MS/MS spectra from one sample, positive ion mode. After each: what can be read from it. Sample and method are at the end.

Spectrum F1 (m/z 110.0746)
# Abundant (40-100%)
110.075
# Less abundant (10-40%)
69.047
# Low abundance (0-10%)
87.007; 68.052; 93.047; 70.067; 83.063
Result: Neutral losses: NH3 to 93.047, HCN to 83.063. It comes off at 9.8 min.

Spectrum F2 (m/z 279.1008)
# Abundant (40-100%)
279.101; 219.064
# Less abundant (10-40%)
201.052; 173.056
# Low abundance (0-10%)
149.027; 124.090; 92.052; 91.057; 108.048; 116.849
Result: Best ion formula, uncertain: C10H19N2O5S+. This spectrum alone may not be enough to confirm it. It comes off at 9.9 min.

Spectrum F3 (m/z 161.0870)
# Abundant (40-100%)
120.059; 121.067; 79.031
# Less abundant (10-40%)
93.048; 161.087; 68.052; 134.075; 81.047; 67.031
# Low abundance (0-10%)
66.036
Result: Neutral losses: HCN to 134.075. Candidate ion formulas, none certain: C5H13N4S+ (score 0.08, explains 60%). It comes off at 9.8 min.

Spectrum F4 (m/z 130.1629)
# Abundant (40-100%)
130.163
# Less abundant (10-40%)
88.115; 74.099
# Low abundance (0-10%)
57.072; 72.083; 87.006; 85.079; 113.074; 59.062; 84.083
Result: Neutral losses: C3H6 to 88.115. It comes off at 10.0 min.

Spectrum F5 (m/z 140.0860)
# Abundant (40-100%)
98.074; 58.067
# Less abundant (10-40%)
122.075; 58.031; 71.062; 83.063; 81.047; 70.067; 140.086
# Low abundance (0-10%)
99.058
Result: Neutral losses: H2O to 122.075, C2H2O to 98.074. It comes off at 9.7 min.

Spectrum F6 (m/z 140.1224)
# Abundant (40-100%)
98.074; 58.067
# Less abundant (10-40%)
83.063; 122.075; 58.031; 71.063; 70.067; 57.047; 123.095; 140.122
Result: Neutral losses: NH3 to 123.095, C3H6 to 98.074. It comes off at 9.8 min.

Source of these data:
Sample origin: Mus musculus
Mass spectrometer: Q Exactive
Study: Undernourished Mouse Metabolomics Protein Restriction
